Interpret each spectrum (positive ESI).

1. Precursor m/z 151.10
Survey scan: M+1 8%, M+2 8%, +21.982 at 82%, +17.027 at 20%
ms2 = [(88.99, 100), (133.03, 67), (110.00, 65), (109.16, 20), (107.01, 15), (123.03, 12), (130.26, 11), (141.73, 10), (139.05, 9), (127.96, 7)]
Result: Best ion formula, uncertain: C6H15O4+. The call may need more than this one scan. Observed at 24.6 min. Collision energy 35.

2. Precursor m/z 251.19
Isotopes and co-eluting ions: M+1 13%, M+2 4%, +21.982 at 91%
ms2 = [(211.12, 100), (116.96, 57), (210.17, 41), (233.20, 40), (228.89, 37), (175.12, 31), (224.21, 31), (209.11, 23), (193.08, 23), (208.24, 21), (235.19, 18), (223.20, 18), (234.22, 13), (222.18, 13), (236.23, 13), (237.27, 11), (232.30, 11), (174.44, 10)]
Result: Best ion formula, uncertain: C12H27O5+. The call may need more than this one scan. Observed at 24.5 min. Collision energy 35.

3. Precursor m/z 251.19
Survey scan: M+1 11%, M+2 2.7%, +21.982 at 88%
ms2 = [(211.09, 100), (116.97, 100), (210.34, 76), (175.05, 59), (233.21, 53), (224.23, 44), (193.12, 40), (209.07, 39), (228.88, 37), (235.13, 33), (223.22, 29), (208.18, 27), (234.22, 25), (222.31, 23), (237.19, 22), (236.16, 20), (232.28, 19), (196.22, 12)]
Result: Best ion formula, uncertain: C12H27O5+. The call may need more than this one scan. Observed at 24.6 min. Collision energy 35.

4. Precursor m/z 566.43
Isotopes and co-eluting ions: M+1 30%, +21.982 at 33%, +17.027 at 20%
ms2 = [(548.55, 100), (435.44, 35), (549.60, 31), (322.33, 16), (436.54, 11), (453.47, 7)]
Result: Best ion formula, uncertain: C30H56N5O5+. The call may need more than this one scan. Observed at 24.4 min. Collision energy 35.

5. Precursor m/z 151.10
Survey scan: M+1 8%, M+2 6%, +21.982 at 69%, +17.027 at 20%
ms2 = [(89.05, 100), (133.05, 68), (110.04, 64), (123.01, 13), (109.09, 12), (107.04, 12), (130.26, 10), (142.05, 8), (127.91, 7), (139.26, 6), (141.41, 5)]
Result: Best ion formula, uncertain: C6H15O4+. The call may need more than this one scan. Observed at 24.6 min. Collision energy 35.

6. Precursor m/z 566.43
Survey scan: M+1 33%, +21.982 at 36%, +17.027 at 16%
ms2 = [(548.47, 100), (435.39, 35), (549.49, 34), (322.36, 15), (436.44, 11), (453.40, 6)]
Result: Best ion formula, uncertain: C30H56N5O5+. The call may need more than this one scan. Observed at 24.4 min. Collision energy 35.

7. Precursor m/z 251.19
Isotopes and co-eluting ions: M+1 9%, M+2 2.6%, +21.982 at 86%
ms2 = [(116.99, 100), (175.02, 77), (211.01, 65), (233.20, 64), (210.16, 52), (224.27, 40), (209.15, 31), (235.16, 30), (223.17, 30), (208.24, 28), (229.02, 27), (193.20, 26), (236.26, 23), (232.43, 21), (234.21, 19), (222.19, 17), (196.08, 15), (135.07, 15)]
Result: Best ion formula, uncertain: C12H27O5+. The call may need more than this one scan. Observed at 24.4 min. Collision energy 35.

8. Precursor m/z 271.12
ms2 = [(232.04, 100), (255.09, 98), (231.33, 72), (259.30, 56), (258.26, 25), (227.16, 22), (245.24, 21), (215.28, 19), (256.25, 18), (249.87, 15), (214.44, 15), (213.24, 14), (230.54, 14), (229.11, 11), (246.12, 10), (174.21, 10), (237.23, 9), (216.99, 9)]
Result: Best ion formula, uncertain: C11H20NaO6+. The call may need more than this one scan. The spectrum may be mixed. Observed at 24.4 min. Collision energy 35.

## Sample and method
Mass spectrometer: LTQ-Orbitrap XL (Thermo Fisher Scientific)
Run details: blank injection
Data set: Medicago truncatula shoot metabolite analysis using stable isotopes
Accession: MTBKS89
